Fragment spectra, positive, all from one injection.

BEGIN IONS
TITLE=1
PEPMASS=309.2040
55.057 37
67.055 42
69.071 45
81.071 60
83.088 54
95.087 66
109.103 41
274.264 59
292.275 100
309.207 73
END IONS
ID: Fragments with one fitting formula: 95.087 C7H11+, 81.071 C6H9+, 69.071 C5H9+, 67.055 C5H7+. No confident formula. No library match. Observed at 7.6 min.

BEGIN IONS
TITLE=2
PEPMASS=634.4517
71.086 3 C5H11+
89.060 11 C4H9O2+
133.086 11 C6H13O3+
177.111 7 C8H17O4+
247.204 6 C17H27O+
291.230 16 C19H31O2+
335.259 4 C21H35O3+
491.284 5 C24H43O10+
617.421 51 C33H61O10+ (loss of NH3)
634.448 100 C33H64NO10+ precursor
END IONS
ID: Tentatively Nonoxynol-9, CCCCCCCCCc1ccc(OCCOCCOCCOCCOCCOCCOCCOCCOCCO)cc1 (C33H60O10, [M+NH4]+). Likely class: Phenol ethers. Observed at 7.6 min.
Candidates for C33H60O10 [M+NH4]+, with the chance of each: 0.51 Nonoxynol-9, CCCCCCCCCc1ccc(OCCOCCOCCOCCOCCOCCOCCOCCOCCO)cc1 | 0.07 CCC(C)CCC(CC)c1ccc(OCCOCCOCCOCCOCCOCCOCCOCCOCCO)cc1 | 0.06 CCC(C)CC(C)(CC)c1ccc(OCCOCCOCCOCCOCCOCCOCCOCCOCCO)cc1 | 0.05 CCCCCCC(C)(C)c1ccc(OCCOCCOCCOCCOCCOCCOCCOCCOCCO)cc1 | 0.31 something else

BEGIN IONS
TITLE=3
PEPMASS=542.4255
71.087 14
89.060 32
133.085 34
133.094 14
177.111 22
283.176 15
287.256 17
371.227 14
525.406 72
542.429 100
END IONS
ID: Likely formula C27H56O9 ([M+NH4]+, ion C27H60NO9+). Observed at 7.6 min.

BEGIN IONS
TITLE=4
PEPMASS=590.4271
89.061 24
133.086 16
177.114 10
221.138 13
247.205 12 C17H27O+
291.230 26 C19H31O2+
447.255 21 C22H39O9+
573.300 19
573.397 100 C31H57O9+ (loss of NH3)
590.430 84 C31H60NO9+ precursor
END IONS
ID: [M+NH4]+ of C31H56O9; a weak lead is CCCCCCCCCc1ccc(OCCOCCOCCOCCOCCOCCOCCOCCO)cc1 or something close to it. Observed at 7.6 min.
Candidates for C31H56O9 [M+NH4]+, with the chance of each: 0.43 CCCCCCCCCc1ccc(OCCOCCOCCOCCOCCOCCOCCOCCO)cc1 | 0.11 CCCCCCC(C)(C)c1ccc(OCCOCCOCCOCCOCCOCCOCCOCCO)cc1 | 0.04 CCCCC(CCCC)c1ccc(OCCOCCOCCOCCOCCOCCOCCOCCO)cc1 | 0.04 CCC(C)CCC(CC)c1ccc(OCCOCCOCCOCCOCCOCCOCCOCCO)cc1 | 0.38 something else

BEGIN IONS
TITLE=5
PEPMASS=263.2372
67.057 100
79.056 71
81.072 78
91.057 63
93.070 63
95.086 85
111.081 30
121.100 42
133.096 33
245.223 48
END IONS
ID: Composition C18H31O+; not identified further. Another ion of the same compound would help confirm this. Much of the strong signal is not assigned to this ion. Observed at 7.6 min.

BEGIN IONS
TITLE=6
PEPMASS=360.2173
95.086 31 C7H11+
107.086 43 C8H11+
191.177 73
219.211 86 C16H27+
244.097 56 C14H14NO3+
260.131 33
262.111 63
297.180 38
342.207 53 C21H28NO3+ (loss of H2O)
360.218 100 C21H30NO4+ precursor
END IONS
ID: Ion formula probably C21H30NO4+. Observed at 7.6 min.

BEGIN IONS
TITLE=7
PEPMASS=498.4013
89.061 50 C4H9O2+
133.087 65 C6H13O3+
243.232 15 C15H31O2+
287.259 16
388.118 16
388.141 16
416.138 72
457.156 34
481.371 100 C25H53O8+ (loss of NH3)
498.403 29 C25H56NO8+ precursor
END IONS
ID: [M+NH4]+ of C25H52O8; a weak lead is CCCCCCCCCCCOCCOCCOCCOCCOCCOCCOCCO or something close to it. Likely class: Organooxygen compounds. This scan alone may not settle the call. Observed at 7.6 min.
Candidates for C25H52O8 [M+NH4]+, with the chance of each: 0.61 CCCCCCCCCCCOCCOCCOCCOCCOCCOCCOCCO | 0.39 something else

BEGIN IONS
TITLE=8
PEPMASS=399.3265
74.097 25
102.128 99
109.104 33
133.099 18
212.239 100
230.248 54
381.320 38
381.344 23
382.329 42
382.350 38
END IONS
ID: Fragments with one fitting formula: 102.128 C6H16N+, 74.097 C4H12N+. No confident formula. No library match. Observed at 7.6 min.

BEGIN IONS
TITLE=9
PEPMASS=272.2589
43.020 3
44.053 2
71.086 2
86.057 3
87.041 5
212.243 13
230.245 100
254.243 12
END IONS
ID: Composition C16H34NO2+; not identified further. This scan alone may not settle the call. Much of the strong signal is not assigned to this ion. Observed at 7.6 min.

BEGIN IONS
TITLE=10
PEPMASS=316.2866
69.069 56 C5H9+
81.070 53 C6H9+
83.087 44 C6H11+
91.053 59 C7H7+
95.089 56
107.085 50 C8H11+
109.101 55 C8H13+
133.101 44 C10H13+
263.243 41
264.239 100
END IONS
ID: Ion formula probably C18H38NO3+. This scan alone may not settle the call. Observed at 7.6 min.

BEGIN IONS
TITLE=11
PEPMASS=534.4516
88.076 1
109.103 1
155.070 1
173.079 2
219.174 21 C15H23O+
256.263 32 C16H34NO+
274.269 6
517.188 2
517.215 4
534.450 100 C33H60NO4+ precursor
END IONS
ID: Ion formula probably C33H60NO4+. Observed at 7.6 min.
Candidates for C33H59NO4 [M+H]+, with the chance of each: 0.13 CCCCCCCCCCCCN(CCO)CCOC(=O)CCc1cc(C(C)(C)C)c(O)c(C(C)(C)C)c1 (in silico) | 0.87 something else

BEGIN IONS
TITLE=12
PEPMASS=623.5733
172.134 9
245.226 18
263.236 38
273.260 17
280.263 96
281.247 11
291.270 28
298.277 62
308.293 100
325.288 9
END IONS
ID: No confident formula. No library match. Observed at 7.6 min.

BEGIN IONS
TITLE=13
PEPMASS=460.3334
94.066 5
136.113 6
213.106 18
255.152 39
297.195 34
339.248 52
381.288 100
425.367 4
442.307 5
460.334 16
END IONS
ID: Fragments with one fitting formula: 136.113 C9H14N+, 94.066 C6H8N+. No confident formula. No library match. Observed at 7.7 min.

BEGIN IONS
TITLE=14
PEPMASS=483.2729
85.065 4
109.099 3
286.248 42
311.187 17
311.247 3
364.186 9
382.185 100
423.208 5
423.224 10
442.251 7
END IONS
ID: Ion formula probably C22H44O9P+. This scan alone may not settle the call. Much of the strong signal is not assigned to this ion. Observed at 7.7 min.

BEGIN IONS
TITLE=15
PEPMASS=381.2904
77.041 5
94.066 48 C6H8N+
136.112 27 C9H14N+
162.084 6
213.102 100 C13H13N2O+
255.149 84 C16H19N2O+
297.197 92 C19H25N2O+ (loss of C6H12)
303.212 9 C23H27+ (loss of C2H10N2O)
339.243 87 C22H31N2O+ (loss of C3H6)
381.291 68 C25H37N2O+ precursor
END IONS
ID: [M+H]+ of C25H36N2O; a weak lead is 1,3-bis[2,6-di(propan-2-yl)phenyl]urea, CC(C)c1cccc(C(C)C)c1NC(=O)Nc1c(C(C)C)cccc1C(C)C or something close to it. Likely class: Benzene and substituted derivatives. Observed at 7.7 min.
Candidates for C25H36N2O [M+H]+, with the chance of each: 0.37 1,3-bis[2,6-di(propan-2-yl)phenyl]urea, CC(C)c1cccc(C(C)C)c1NC(=O)Nc1c(C(C)C)cccc1C(C)C | 0.63 something else

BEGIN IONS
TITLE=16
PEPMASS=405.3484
80.051 100 C5H6N+
97.101 11 C7H13+
105.072 28
107.049 59 C7H7O+
133.064 42 C9H9O+
135.117 7 C10H15+
145.029 10 C9H5O2+
146.063 7
163.069 7
195.138 32 C12H19O2+
END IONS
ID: Ion formula probably C25H45N2O2+. This scan alone may not settle the call. Observed at 7.7 min.

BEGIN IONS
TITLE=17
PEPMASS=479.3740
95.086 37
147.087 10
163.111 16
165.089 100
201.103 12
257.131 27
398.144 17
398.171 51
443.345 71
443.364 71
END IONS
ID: Ion formula probably C29H51O5+. This spectrum alone may not be enough to confirm it. Observed at 7.7 min.

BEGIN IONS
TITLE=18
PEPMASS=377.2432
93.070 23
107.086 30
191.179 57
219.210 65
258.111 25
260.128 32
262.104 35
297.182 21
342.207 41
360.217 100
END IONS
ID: Losses from the precursor: NH3 to 360.217, H2O + NH3 to 342.207. Tentative formulas, best first: C21H33N2O4+ (71% of fragment height). Under C21H33N2O4+: fragment formulas: 360.217 C21H30NO4+, 342.207 C21H28NO3+, 260.128 C15H18NO3+, 219.210 C16H27+, 191.179 C14H23+, 107.086 C8H11+, 93.070 C7H9+. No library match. Observed at 7.7 min.

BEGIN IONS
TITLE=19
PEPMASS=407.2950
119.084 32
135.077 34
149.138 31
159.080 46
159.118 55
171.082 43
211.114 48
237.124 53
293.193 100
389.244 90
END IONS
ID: Fragments with one fitting formula: 159.118 C12H15+. No confident formula. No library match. Observed at 7.7 min.

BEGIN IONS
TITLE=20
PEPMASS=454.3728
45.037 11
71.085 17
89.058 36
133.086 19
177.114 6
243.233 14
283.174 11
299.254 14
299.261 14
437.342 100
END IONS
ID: Composition C23H52NO7+; not identified further. This scan alone may not settle the call. Observed at 7.7 min.

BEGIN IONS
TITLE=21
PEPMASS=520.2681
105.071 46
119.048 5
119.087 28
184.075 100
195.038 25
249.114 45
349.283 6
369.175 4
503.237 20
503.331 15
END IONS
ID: Fragments with one fitting formula: 105.071 C8H9+. Tentative formulas, best first: C24H43NO9P+ (90% of fragment height). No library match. Observed at 7.7 min.

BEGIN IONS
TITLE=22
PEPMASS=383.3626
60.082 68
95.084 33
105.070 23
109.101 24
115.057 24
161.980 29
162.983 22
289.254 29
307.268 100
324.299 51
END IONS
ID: Fragments with one fitting formula: 109.101 C8H13+, 60.082 C3H10N+. No confident formula. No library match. Observed at 7.7 min.

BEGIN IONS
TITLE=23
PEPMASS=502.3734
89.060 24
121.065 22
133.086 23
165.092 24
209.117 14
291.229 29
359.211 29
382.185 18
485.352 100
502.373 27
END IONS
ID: Ion formula probably C27H52NO7+. This scan alone may not settle the call. Observed at 7.7 min.

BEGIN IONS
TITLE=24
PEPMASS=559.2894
89.055 4
95.087 6
243.235 6
299.260 100 C18H35O3+
327.168 5
339.133 5
398.153 11
398.172 4
421.215 4
507.321 3
END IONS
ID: Likely the lipid LPI 15:0 (C24H47O12P, [M+H]+). This scan alone may not settle the call. Observed at 7.7 min.

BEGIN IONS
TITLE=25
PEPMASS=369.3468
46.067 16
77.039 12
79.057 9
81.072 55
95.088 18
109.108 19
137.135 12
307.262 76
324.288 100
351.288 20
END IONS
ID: Composition C22H45N2O2+; not identified further. This scan alone may not settle the call. Much of the strong signal is not assigned to this ion. Observed at 7.7 min.

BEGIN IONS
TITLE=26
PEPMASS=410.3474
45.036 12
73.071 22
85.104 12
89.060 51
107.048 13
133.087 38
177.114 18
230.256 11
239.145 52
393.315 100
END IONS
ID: Composition C21H48NO6+; not identified further. This scan alone may not settle the call. Observed at 7.7 min.

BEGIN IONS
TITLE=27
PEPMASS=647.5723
81.073 3
95.087 7
109.103 5 C8H13+
123.116 4 C9H15+
153.127 3
289.255 13
307.263 64 C20H35O2+
324.289 100 C20H38NO2+
360.221 6
611.446 6
END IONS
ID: Ion formula probably C40H75N2O4+. Observed at 7.7 min.

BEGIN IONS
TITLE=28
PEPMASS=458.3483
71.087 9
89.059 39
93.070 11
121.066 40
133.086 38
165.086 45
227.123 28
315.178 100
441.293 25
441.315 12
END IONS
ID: Fragments with one fitting formula: 121.066 C8H9O+, 93.070 C7H9+, 89.059 C4H9O2+. Possible markers: 89.059 (polyethylene glycol unit). No confident formula. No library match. Observed at 7.7 min.

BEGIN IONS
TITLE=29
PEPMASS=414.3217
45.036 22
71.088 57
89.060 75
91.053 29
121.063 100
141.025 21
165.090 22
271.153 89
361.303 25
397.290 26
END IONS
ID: Composition C23H44NO5+; not identified further. This scan alone may not settle the call. Observed at 7.7 min.

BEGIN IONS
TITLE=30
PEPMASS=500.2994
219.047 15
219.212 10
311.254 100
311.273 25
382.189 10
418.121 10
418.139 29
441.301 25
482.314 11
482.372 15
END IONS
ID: Ion formula probably C22H47NO9P+. Observed at 7.7 min.

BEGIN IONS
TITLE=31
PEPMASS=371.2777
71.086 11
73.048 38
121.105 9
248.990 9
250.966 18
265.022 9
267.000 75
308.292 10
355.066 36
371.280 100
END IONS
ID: Composition C19H40NaO5+; not identified further. Another ion of the same compound would help confirm this. Observed at 7.7 min.

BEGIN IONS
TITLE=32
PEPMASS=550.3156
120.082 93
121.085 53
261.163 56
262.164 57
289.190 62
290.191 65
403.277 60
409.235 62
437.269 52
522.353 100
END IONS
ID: Fragments with one fitting formula: 121.085 C5H13O3+. No confident formula. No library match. Observed at 7.8 min.

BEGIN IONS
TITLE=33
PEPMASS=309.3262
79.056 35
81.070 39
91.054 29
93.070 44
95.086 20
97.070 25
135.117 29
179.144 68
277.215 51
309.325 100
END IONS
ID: Fragments with one fitting formula: 95.086 C7H11+, 93.070 C7H9+, 91.054 C7H7+, 81.070 C6H9+, 79.056 C6H7+. Possible markers: 91.054 (benzyl or tropylium). No confident formula. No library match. Observed at 7.8 min.

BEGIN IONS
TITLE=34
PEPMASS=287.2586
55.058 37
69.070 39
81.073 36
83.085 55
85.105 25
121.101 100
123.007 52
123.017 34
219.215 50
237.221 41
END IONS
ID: Ion formula probably C17H35O3+. Observed at 7.8 min.

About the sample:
Source given for the study: unidentified soil organisms
Acquired on: TripleTOF 5600
This injection: method: positive mode, TripleTOF 5600; material: soil
Dataset: Nitrogen deposition soil samples
Tags: untargeted soil metabolomics
